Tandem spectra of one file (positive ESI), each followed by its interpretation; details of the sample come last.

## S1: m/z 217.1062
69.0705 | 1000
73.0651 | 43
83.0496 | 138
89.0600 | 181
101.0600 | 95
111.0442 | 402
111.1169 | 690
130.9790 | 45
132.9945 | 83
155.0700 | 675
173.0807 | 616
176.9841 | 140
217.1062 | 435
Likely formula C10H16O5 ([M+H]+, ion C10H17O5+). RT 290 s.
Ranked candidates: Lactone G (AA-DEG), O=C1CCCCC(=O)OCCOCCO1 as [M+H]+ (0.30); bis(2-hydroxyethyl) hexanedioate, O=C(CCCCC(=O)OCCO)OCCO as [M+H-H2O]+ (0.10); 6-[2-(2-hydroxyethoxy)ethoxy]-6-oxohexanoic acid, O=C(O)CCCCC(=O)OCCOCCO as [M+H-H2O]+ (0.03); none of these (0.57)
Annotated peaks: m/z 217.1062 C10H17O5+ (precursor); m/z 173.0807 C8H13O4+; m/z 155.0700 C8H11O3+; m/z 111.1169 C8H15+; m/z 111.0442 C6H7O2+; m/z 101.0600 C5H9O2+; m/z 89.0600 C4H9O2+; m/z 83.0496 C5H7O+; m/z 73.0651 C4H9O+; m/z 69.0705 C5H9+

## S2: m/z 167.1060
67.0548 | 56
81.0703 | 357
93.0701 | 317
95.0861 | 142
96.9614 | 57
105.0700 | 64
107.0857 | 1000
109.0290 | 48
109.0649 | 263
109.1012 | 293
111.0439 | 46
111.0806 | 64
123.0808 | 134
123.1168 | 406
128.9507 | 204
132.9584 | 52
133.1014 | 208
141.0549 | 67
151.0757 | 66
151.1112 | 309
Likely formula C10H14O2 ([M+H]+, ion C10H15O2+). RT 276 s.
Ranked candidates for C10H14O2 [M+H]+: Nepetalactone, CC1=COC(=O)C2C(C)CCC12 (0.07); Wine lactone, CC1=CC2OC(=O)C(C)C2CC1 (0.04); none of these (0.89)
Annotated peaks: m/z 151.0757 C9H11O2+; m/z 123.1168 C9H15+; m/z 123.0808 C8H11O+; m/z 111.0806 C7H11O+; m/z 111.0439 C6H7O2+; m/z 109.1012 C8H13+; m/z 109.0649 C7H9O+; m/z 109.0290 C6H5O2+; m/z 107.0857 C8H11+; m/z 105.0700 C8H9+; m/z 95.0861 C7H11+; m/z 93.0701 C7H9+; m/z 81.0703 C6H9+; m/z 67.0548 C5H7+

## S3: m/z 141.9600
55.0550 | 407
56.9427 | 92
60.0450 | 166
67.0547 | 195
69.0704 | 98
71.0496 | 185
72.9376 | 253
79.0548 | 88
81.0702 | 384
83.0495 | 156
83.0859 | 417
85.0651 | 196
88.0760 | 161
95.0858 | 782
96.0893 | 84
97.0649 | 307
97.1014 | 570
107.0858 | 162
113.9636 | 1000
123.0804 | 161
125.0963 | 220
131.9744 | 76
Unassigned. RT 280 s.

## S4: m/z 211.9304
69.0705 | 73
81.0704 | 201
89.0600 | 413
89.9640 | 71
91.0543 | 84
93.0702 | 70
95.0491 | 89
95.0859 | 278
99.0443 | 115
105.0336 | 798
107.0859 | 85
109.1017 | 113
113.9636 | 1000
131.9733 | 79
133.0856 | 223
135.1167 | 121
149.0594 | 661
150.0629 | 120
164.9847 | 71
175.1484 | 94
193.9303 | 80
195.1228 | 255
No annotation. RT 277 s.

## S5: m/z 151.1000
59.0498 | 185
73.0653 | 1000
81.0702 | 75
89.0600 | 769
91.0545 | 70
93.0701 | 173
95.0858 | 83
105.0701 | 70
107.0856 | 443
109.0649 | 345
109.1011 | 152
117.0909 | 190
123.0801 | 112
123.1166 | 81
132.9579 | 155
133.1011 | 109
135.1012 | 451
Fragments with one fitting formula: 109.1011 C8H13+, 107.0856 C8H11+, 105.0701 C8H9+, 95.0858 C7H11+, 93.0701 C7H9+, 91.0545 C7H7+, 81.0702 C6H9+. RT 284 s.

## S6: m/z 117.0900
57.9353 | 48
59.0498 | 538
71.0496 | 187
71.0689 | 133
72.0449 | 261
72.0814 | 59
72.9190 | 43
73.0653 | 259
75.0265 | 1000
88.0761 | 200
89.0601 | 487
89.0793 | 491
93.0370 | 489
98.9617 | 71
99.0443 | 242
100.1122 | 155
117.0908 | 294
Composition C6H13O2+; not identified further. Much of the strong signal is not assigned to this ion. RT 292 s.

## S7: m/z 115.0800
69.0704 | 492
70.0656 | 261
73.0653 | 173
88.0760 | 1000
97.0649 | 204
No annotation. RT 294 s.

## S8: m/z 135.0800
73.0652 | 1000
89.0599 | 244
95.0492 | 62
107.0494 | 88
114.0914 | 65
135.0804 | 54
Composition C9H11O+; not identified further. RT 286 s.

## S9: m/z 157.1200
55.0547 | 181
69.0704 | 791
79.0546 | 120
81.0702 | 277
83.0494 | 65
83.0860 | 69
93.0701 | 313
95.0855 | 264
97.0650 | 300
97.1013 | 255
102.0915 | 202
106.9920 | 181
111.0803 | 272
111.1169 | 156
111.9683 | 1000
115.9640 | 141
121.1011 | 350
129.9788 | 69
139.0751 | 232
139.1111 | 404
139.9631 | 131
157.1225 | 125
Composition C9H17O2+; not identified further. RT 285 s.
Annotated peaks: m/z 157.1225 C9H17O2+ (precursor); m/z 139.1111 C9H15O+; m/z 121.1011 C9H13+; m/z 111.1169 C8H15+; m/z 111.0803 C7H11O+; m/z 97.1013 C7H13+; m/z 97.0650 C6H9O+; m/z 95.0855 C7H11+; m/z 93.0701 C7H9+; m/z 83.0860 C6H11+; m/z 83.0494 C5H7O+; m/z 81.0702 C6H9+; m/z 79.0546 C6H7+; m/z 69.0704 C5H9+; m/z 55.0547 C4H7+

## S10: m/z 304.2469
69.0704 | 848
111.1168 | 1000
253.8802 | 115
[M+NH4]+ of C16H30O4; best candidate, uncertain: 2,2,4-Trimethyl-1,3-pentadienol diisobutyrate, CC(C)C(=O)OCC(C)(C)C(OC(=O)C(C)C)C(C)C. Likely class: Carboxylic acids and derivatives. RT 287 s.
Ranked candidates for C16H30O4 [M+NH4]+: 2,2,4-Trimethyl-1,3-pentadienol diisobutyrate, CC(C)C(=O)OCC(C)(C)C(OC(=O)C(C)C)C(C)C (0.65); (3-butanoyloxy-2,2,4-trimethylpentyl) butanoate, CCCC(=O)OCC(C)(C)C(OC(=O)CCC)C(C)C (0.04); none of these (0.31)
Annotated peaks: m/z 111.1168 C8H15+; m/z 69.0704 C5H9+

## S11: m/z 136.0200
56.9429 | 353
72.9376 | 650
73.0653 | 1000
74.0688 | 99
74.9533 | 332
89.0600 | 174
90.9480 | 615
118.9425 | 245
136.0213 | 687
Unassigned. RT 287 s.

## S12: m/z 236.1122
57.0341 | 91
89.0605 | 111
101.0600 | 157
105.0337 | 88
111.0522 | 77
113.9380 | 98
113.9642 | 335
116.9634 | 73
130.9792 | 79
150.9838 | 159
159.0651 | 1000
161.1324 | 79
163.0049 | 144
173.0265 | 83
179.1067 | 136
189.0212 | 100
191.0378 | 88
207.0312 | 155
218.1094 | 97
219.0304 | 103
[M+NH4]+ of C9H14O6; best candidate, uncertain: triacetin, CC(=O)OCC(COC(C)=O)OC(C)=O. RT 286 s.
Ranked candidates for C9H14O6 [M+NH4]+: triacetin, CC(=O)OCC(COC(C)=O)OC(C)=O (0.56); 1,1-diacetyloxypropan-2-yl acetate, CC(=O)OC(C)C(OC(C)=O)OC(C)=O (0.08); none of these (0.36)
Annotated peaks: m/z 159.0651 C7H11O4+; m/z 105.0337 C7H5O+; m/z 101.0600 C5H9O2+; m/z 89.0605 C4H9O2+; m/z 57.0341 C3H5O+

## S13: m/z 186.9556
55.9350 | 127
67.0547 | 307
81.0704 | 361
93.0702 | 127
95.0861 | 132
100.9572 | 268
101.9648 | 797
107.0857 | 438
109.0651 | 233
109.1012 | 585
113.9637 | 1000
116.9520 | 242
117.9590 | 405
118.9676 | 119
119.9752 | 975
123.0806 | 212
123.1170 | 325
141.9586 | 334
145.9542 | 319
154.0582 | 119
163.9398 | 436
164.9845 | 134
Likely inorganic or metal-containing ion. RT 279 s.

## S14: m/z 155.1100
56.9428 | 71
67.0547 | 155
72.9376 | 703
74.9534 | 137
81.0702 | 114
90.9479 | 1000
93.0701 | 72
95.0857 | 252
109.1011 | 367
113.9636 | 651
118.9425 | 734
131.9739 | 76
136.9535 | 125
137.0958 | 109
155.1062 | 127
Unknown. RT 286 s.

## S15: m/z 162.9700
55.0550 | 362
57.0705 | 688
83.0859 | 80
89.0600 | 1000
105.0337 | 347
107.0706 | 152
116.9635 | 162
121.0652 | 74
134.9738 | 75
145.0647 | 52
Unknown. RT 290 s.

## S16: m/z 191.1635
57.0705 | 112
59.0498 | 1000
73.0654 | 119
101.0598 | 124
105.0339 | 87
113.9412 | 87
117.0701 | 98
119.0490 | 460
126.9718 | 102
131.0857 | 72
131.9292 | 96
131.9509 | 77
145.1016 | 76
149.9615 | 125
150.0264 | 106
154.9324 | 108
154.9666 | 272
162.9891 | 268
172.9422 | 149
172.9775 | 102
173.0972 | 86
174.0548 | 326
Likely formula C10H22O3 ([M+H]+, ion C10H23O3+). Much of the strong signal is not assigned to this ion. RT 292 s.

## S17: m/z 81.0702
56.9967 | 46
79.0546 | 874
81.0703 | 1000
Composition C6H9+; not identified further. This scan alone may not settle the call. RT 277 s.

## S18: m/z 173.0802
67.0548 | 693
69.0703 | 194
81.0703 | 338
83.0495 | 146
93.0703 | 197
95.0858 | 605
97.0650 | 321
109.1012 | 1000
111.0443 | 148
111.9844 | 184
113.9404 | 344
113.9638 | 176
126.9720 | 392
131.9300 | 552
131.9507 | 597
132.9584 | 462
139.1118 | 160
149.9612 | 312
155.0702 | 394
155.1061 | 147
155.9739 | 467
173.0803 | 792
Best ion formula, uncertain: C8H13O4+. RT 276 s.

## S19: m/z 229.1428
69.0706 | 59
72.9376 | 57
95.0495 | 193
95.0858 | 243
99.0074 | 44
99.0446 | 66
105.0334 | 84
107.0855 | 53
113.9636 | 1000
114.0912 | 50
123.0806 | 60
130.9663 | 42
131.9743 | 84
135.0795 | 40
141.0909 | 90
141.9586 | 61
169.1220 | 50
Composition C12H21O4+; not identified further. Another ion of the same compound would help confirm this. Much of the strong signal is not assigned to this ion. RT 292 s.

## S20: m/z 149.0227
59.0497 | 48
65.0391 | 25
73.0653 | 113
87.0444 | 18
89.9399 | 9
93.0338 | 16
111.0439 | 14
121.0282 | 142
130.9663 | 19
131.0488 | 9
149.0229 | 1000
Composition C8H5O3+; not identified further. Possibly formed in the source. RT 282 s.

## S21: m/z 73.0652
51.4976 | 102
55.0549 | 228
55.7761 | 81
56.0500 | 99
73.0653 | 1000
Likely formula C4H8O ([M+H]+, ion C4H9O+). RT 279 s.

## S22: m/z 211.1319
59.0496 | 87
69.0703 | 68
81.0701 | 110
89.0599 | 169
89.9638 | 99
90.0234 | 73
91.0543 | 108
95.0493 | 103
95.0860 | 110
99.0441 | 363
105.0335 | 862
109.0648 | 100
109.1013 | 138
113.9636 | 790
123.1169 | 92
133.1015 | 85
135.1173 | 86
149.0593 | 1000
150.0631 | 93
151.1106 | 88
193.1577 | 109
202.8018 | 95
Likely formula C12H18O3 ([M+H]+, ion C12H19O3+). RT 288 s.
Annotated peaks: m/z 151.1106 C10H15O+; m/z 149.0593 C9H9O2+; m/z 135.1173 C10H15+; m/z 133.1015 C10H13+; m/z 123.1169 C9H15+; m/z 109.1013 C8H13+; m/z 109.0648 C7H9O+; m/z 105.0335 C7H5O+; m/z 99.0441 C5H7O2+; m/z 95.0860 C7H11+; m/z 95.0493 C6H7O+; m/z 91.0543 C7H7+; m/z 81.0701 C6H9+; m/z 69.0703 C5H9+; m/z 59.0496 C3H7O+

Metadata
Listed for the study as a whole: Bacteria, Fungi
Instrument: Q Exactive Plus
Material: building material coupon swab
Setting: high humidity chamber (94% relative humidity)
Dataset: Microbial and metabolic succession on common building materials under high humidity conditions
